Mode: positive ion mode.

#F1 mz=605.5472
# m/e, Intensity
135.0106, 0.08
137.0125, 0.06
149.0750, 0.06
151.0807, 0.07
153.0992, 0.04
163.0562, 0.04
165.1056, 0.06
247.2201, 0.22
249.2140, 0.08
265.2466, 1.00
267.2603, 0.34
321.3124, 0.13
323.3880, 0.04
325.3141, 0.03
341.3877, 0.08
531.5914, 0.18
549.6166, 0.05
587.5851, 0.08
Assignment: Best ion formula, uncertain: C39H73O4+. A better scan would help confirm this. Some main peaks are unassigned, so the spectrum may be mixed. Retention 54.8 min.

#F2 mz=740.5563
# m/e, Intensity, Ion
146.9821, 0.19, C2H5NaO4P+
184.0736, 0.03, 
535.5093, 0.31, 
557.4916, 0.15, 
599.5038, 0.02, 
681.4835, 1.00, C37H71NaO7P+ (C3H9N lost)
740.5577, 0.27, precursor
Assignment: A weak lead: PC O-32:1, C40H80NO7P, [M+Na]+. Retention 54.5 min.

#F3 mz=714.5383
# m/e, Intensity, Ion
146.9821, 0.19, C2H5NaO4P+
184.0737, 0.03, 
509.4933, 0.37, C33H65O3+
531.4753, 0.11, 
655.4683, 1.00, C35H69NaO7P+ (C3H9N lost)
714.5421, 0.27, precursor
Assignment: Probably PC O-30:0, C38H78NO7P, as [M+Na]+. Retention 53.7 min.

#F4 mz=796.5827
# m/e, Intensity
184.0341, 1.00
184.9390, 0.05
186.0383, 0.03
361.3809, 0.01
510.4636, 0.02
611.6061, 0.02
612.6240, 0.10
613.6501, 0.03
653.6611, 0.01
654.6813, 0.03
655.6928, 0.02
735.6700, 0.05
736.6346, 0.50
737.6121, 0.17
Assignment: Best ion formula, uncertain: C45H83NO8P+. A better scan would help confirm this. Retention 54.4 min.

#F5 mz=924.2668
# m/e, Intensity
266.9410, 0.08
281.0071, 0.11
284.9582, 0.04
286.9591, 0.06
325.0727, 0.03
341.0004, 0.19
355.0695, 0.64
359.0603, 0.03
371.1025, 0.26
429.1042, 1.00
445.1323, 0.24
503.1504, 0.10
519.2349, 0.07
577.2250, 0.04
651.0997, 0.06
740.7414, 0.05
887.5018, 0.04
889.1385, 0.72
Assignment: Reads as siloxane background ion. A better scan would help confirm this. Retention 54.3 min.

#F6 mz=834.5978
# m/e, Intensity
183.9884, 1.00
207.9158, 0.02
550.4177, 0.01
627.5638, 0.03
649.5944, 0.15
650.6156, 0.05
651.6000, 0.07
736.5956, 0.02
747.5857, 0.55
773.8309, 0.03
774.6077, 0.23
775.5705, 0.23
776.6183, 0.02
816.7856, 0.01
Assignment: Best ion formula, uncertain: C48H85NO8P+. A better scan would help confirm this. Retention 54.4 min.

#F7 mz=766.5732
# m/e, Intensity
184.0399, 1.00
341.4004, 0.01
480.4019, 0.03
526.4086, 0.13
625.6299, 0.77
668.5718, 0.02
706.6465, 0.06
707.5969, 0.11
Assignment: Best ion formula, uncertain: C44H81NO7P+. Retention 54.7 min.

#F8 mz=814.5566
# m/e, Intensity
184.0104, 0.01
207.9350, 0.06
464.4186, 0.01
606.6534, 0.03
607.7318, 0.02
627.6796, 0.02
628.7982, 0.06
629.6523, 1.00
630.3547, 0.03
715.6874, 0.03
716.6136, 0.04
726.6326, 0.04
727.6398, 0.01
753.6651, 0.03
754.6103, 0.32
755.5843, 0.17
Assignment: Best ion formula, uncertain: C44H81NO10P+. A better scan would help confirm this. Some main peaks are unassigned, so the spectrum may be mixed. Retention 53.9 min.

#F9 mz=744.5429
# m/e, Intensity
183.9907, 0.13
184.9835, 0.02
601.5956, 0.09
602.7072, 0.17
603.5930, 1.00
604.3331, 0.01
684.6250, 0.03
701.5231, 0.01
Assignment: Probably PE 36:3, C41H76NO8P, as [M+H]+. What was isolated is the M+2 isotope of that ion. Retention 54.3 min.

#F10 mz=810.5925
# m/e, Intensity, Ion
184.0404, 1.00, C11H6NO2+
184.9952, 0.15, 
185.9996, 0.02, 
207.9896, 0.01, 
525.4379, 0.01, 
528.3259, 0.02, 
603.7463, 0.01, 
625.6940, 0.02, 
626.7061, 0.02, 
627.7369, 0.01, 
749.6315, 0.02, 
750.6381, 0.09, 
751.6323, 0.05, 
Assignment: Likely formula C46H84NO8P ([M+H]+, ion C46H85NO8P+). Likely class: Glycerophospholipids. Retention 54.1 min.

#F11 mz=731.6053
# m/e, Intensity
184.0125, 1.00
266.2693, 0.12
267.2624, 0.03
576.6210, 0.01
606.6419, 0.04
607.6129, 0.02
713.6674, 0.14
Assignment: Best ion formula, uncertain: C41H84N2O6P+. A better scan would help confirm this. Retention 54.5 min.

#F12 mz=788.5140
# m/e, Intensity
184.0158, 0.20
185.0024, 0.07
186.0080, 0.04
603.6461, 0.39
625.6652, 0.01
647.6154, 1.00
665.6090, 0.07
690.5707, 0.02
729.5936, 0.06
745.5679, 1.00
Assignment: Best ion formula, uncertain: C43H76NNaO8P+. A better scan would help confirm this. Some main peaks are unassigned, so the spectrum may be mixed. Retention 54.1 min.

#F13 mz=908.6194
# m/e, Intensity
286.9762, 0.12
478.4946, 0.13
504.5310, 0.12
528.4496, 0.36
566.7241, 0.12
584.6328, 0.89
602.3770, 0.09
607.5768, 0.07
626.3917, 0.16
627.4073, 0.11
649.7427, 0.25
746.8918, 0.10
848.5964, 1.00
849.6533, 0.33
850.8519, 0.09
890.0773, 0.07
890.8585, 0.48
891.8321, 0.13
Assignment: Best ion formula, uncertain: C47H91NO13P+. A better scan would help confirm this. Retention 54.5 min.

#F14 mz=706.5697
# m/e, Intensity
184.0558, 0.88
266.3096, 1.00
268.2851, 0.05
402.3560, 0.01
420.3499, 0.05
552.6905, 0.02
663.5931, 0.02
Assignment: Best ion formula, uncertain: C39H81NO7P+. A better scan would help confirm this. Some main peaks are unassigned, so the spectrum may be mixed. Retention 55.3 min.

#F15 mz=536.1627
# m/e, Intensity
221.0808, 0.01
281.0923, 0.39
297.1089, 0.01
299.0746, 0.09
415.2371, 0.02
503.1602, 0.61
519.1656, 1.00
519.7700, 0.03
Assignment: Reads as siloxane background ion. A better scan would help confirm this. Retention 55.5 min.

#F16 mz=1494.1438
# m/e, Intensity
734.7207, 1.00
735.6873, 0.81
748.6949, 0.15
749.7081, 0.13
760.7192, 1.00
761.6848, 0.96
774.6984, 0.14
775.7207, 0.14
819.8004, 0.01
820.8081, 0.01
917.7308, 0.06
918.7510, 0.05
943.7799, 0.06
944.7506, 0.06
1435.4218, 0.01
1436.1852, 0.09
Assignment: Best ion formula, uncertain: C80H164N2NaO16P2+. Another ion of the same compound would help confirm this. Some main peaks are unassigned, so the spectrum may be mixed. Retention 54.9 min.

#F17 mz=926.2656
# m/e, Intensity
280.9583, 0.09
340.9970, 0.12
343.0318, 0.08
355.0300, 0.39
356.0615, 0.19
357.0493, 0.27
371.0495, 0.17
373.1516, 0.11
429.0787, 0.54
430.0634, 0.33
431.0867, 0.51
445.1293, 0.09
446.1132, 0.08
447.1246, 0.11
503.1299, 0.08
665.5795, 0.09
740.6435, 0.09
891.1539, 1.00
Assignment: Reads as siloxane background ion. A better scan would help confirm this. Retention 54.4 min.

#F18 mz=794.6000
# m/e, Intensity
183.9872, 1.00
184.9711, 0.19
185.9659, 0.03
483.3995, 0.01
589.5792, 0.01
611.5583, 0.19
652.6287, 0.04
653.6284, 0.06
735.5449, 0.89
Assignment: Best ion formula, uncertain: C46H85NO7P+. A better scan would help confirm this. Retention 54.4 min.

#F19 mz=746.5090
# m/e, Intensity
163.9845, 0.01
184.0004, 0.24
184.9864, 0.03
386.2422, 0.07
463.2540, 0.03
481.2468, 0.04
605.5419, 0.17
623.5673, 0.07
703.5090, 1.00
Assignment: Best ion formula, uncertain: C41H74NNaO7P+. A better scan would help confirm this. Retention 55.3 min.

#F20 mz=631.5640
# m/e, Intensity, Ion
95.0854, 0.49, C7H11+
97.0647, 0.08, C6H9O+
97.1011, 0.18, C7H13+
107.0855, 0.07, C8H11+
109.1012, 0.33, C8H13+
111.1168, 0.09, C8H15+
121.1012, 0.12, C9H13+
123.1169, 0.19, C9H15+
133.1014, 0.08, C10H13+
135.1171, 0.09, C10H15+
137.1327, 0.10, C10H17+
147.1171, 0.07, C11H15+
161.1326, 0.13, C12H17+
267.2684, 0.09, C18H35O+
273.2581, 0.09, C20H33+
341.3052, 1.00, C21H41O3+
395.3158, 0.12, C24H43O4+
631.5670, 0.74, precursor
Assignment: Likely formula C41H76O5 ([M+H-H2O]+, ion C41H75O4+). Likely class: Glycerolipids. Retention 54.4 min.

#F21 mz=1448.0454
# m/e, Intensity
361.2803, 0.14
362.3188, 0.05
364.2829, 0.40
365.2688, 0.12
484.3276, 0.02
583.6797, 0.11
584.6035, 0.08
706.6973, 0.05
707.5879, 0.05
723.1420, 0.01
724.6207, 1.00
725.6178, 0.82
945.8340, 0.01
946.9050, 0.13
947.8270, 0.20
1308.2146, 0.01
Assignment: The ion is C82H149N2O14P2+. Another ion of the same compound would help confirm this. Some main peaks are unassigned, so the spectrum may be mixed. Retention 55.2 min.

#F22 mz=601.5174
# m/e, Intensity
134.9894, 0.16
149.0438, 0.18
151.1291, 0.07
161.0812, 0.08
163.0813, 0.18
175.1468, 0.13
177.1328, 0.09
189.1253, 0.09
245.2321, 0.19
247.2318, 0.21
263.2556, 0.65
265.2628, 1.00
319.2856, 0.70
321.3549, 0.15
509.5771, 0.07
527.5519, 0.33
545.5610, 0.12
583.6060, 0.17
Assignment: Best ion formula, uncertain: C39H69O4+. Some main peaks are unassigned, so the spectrum may be mixed. Retention 54.2 min.

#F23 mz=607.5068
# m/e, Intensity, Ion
91.0540, 0.21, C7H7+
93.0697, 0.50, C7H9+
95.0854, 1.00, C7H11+
96.0887, 0.14, 
97.0646, 0.29, C6H9O+
97.1010, 0.44, C7H13+
105.0702, 0.16, C8H9+
107.0854, 0.35, C8H11+
109.1011, 0.73, C8H13+
111.1168, 0.20, C8H15+
119.0854, 0.16, C9H11+
121.1012, 0.63, C9H13+
123.1168, 0.22, C9H15+
131.0854, 0.17, C10H11+
135.1170, 0.40, C10H15+
279.2683, 0.89, C19H35O+
495.2683, 0.18, 
607.5074, 0.19, precursor
Assignment: Best ion formula, uncertain: C41H67O3+. Retention 54.6 min.

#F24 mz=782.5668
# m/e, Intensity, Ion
183.9664, 1.00, 
496.4540, 0.02, 
526.4272, 0.01, 
597.5601, 0.02, 
598.5546, 0.13, C40H72NO2+
599.5545, 0.06, C37H76O3P+
627.6271, 0.02, 
721.5584, 0.07, 
722.5488, 0.64, C42H77NO6P+ (C2H4O2 lost)
723.5300, 0.32, C42H76O7P+ (C2H5NO lost)
Assignment: Best ion formula, uncertain: C44H81NO8P+. A better scan would help confirm this. Retention 54.0 min.

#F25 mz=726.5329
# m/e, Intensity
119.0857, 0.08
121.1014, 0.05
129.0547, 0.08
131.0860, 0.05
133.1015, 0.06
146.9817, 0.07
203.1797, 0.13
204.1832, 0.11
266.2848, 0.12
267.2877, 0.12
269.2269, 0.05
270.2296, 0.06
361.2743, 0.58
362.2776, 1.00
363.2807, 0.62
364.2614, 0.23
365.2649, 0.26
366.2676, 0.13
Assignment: Best ion formula, uncertain: C41H75NO7P+. What was isolated is the M+2 isotope of that ion. Retention 55.2 min.

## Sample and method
Organism: Homo sapiens
MS platform: LTQ Orbitrap Velos
Treatment: mock infection
Material: Calu-3 2B4 cells
Method: lipidomics, positive mode
Time: 0 hours
Title: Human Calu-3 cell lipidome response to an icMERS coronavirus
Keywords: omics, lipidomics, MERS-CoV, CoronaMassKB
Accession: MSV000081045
